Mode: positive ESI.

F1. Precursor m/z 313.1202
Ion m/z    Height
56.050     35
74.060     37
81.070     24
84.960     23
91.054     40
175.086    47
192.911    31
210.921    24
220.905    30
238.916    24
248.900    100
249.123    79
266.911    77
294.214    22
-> Ion formula probably C14H21N2O4S+. The call may need more than this one scan. RT 62 s.
Peak formulas, by exact mass: 249.123 C13H17N2O3+ loss of CH4OS; 175.086 C10H11N2O+; 91.054 C7H7+; 81.070 C6H9+; 74.060 C3H8NO+; 56.050 C3H6N+
Structure candidates for C14H20N2O4S [M+H]+, most likely first: Methionyl-tyrosine, CSCCC(N)C(=O)NC(Cc1ccc(O)cc1)C(=O)O (31%); Tyr-Met, CSCCC(NC(=O)C(N)Cc1ccc(O)cc1)C(=O)O (3%); other (66%)

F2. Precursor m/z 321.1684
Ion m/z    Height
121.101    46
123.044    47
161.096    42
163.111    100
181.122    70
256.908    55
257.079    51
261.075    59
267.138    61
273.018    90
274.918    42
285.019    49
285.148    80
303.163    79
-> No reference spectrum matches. No confident formula. Losses from the precursor: 2 H2O to 285.148, 3 H2O to 267.138. Fragments with one fitting formula: 163.111 C11H15O+, 123.044 C7H7O2+. RT 59 s.

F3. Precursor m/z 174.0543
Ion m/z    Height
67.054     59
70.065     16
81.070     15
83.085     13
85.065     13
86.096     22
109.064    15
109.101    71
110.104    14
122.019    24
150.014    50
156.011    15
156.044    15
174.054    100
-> Composition C10H8NO2+; not identified further. A better scan would help confirm this. Some main peaks are unassigned, so the spectrum may be mixed. RT 60 s.

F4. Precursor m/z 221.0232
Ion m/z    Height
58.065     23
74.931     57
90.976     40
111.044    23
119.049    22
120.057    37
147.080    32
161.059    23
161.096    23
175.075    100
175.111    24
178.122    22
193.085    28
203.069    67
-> Reads as calcium adduct ion (CaC5H12N3O2Cl+). RT 61 s.

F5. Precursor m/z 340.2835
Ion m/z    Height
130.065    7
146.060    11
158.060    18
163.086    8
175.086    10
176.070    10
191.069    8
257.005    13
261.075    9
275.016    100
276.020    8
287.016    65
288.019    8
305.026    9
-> Composition C20H38NO3+; not identified further. A better scan would help confirm this. Some main peaks are unassigned, so the spectrum may be mixed. RT 67 s.

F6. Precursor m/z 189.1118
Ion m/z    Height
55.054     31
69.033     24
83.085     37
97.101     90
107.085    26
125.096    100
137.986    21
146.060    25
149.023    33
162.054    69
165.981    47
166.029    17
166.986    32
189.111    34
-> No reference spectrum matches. No confident formula. Losses from the precursor: CH2O2 + H2O to 125.096. Fragments with one fitting formula: 125.096 C8H13O+, 97.101 C7H13+, 83.085 C6H11+, 69.033 C4H5O+, 55.054 C4H7+. RT 63 s.

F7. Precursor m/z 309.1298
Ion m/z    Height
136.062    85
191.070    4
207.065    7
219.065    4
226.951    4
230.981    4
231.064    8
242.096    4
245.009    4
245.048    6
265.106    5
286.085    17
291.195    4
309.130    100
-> Ion formula probably C14H22NaO6+. This ion alone may not settle the call. RT 61 s.

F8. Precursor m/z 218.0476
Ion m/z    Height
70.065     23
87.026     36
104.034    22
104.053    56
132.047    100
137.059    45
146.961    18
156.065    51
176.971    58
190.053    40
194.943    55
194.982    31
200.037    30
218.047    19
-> Ion formula probably C8H12NO4S+. RT 61 s.
Peak formulas, by exact mass: 218.047 precursor; 200.037 C8H10NO3S+ loss of H2O; 190.053 C7H12NO3S+ loss of CO; 156.065 C7H10NO3+ loss of CH2OS; 146.961 C3HNO4S+•; 137.059 C8H9O2+ loss of H3NO2S; 132.047 C5H10NOS+ loss of C3H2O3; 104.053 C4H10NS+; 104.034 C3H6NO3+; 87.026 C4H7S+; 70.065 C4H8N+

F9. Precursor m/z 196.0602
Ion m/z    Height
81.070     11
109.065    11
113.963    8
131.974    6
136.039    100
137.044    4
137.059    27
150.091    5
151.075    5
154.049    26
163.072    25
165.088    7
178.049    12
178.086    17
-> [M+H]+ of C9H9NO4; a weak lead is N-Acetyl Mesalazine, CC(=O)Nc1ccc(O)c(C(=O)O)c1 or something close to it. Likely class: Benzene and substituted derivatives. RT 64 s.
Peak formulas, by exact mass: 178.049 C9H8NO3+ loss of H2O; 154.049 C7H8NO3+ loss of C2H2O; 137.059 C8H9O2+ loss of CHNO2; 136.039 C7H6NO2+ loss of C2H4O2; 109.065 C7H9O+ loss of C2HNO3; 81.070 C6H9+
Structure candidates for C9H9NO4 [M+H]+, most likely first: 4-acetamidosalicylic acid, CC(=O)Nc1ccc(C(=O)O)c(O)c1 (9%); N-Acetyl Mesalazine, CC(=O)Nc1ccc(O)c(C(=O)O)c1 (7%); 3-Acetamido-4-hydroxybenzoic acid, CC(=O)Nc1cc(C(=O)O)ccc1O (3%); other (81%)

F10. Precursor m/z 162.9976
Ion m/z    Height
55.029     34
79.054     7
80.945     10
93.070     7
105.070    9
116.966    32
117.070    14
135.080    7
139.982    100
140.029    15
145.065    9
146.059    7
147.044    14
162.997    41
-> Likely inorganic or metal-containing ion. A better scan would help confirm this. RT 63 s.

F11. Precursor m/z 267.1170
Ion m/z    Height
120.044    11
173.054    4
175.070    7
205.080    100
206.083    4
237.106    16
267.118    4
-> Likely formula C8H16N6O3 ([M+Na]+, ion C8H16N6NaO3+). RT 63 s.
Peak formulas, by exact mass: 267.118 precursor; 237.106 C7H14N6NaO2+ loss of CH2O; 205.080 C6H10N6NaO+ loss of C2H6O2
Structure candidates for C8H16N6O3 [M+Na]+, most likely first: COCN(COC)c1nc(N)nc(NCO)n1 (47%); COCNc1nc(NCO)nc(NCOC)n1 (10%); COCNc1nc(N)nc(N(CO)COC)n1 (5%); other (38%)

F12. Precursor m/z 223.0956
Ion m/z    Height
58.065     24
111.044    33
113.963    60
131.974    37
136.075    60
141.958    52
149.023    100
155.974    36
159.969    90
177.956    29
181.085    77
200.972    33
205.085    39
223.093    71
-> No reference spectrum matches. No confident formula. Losses from the precursor: H2O to 205.085, C2H2O to 181.085. Fragments with one fitting formula: 111.044 C6H7O2+, 58.065 C3H8N+. RT 68 s.

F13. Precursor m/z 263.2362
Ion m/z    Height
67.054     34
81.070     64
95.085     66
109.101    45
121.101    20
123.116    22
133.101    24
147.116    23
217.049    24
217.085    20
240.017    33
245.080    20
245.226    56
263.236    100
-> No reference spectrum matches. No confident formula. Losses from the precursor: H2O to 245.226. Fragments with one fitting formula: 147.116 C11H15+, 133.101 C10H13+, 123.116 C9H15+, 109.101 C8H13+, 95.085 C7H11+, 81.070 C6H9+, 67.054 C5H7+. RT 65 s.

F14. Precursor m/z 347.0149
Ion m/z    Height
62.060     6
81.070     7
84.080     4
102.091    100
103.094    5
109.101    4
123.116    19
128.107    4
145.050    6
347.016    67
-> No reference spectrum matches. No confident formula. Fragments with one fitting formula: 123.116 C9H15+, 102.091 C5H12NO+, 81.070 C6H9+, 62.060 C2H8NO+. RT 68 s.

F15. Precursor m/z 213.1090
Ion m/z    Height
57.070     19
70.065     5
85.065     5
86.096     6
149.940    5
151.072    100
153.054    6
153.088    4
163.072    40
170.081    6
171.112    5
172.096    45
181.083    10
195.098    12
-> Ion formula probably C9H18NaO4+. This ion alone may not settle the call. RT 58 s.
Peak formulas, by exact mass: 195.098 C9H16NaO3+ loss of H2O; 181.083 C8H14NaO3+ loss of CH4O; 153.088 C7H14NaO2+ loss of C2H4O2; 151.072 C7H12NaO2+ loss of C2H6O2; 85.065 C5H9O+; 57.070 C4H9+

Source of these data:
Source: Alternaria
Mass spectrometer: Q Exactive
Extract: ethyl acetate
Time: 3 weeks
Material: fungal culture extract
Method: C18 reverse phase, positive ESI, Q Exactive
Project: Chemical and Genetic Fungal Diversity
Accession: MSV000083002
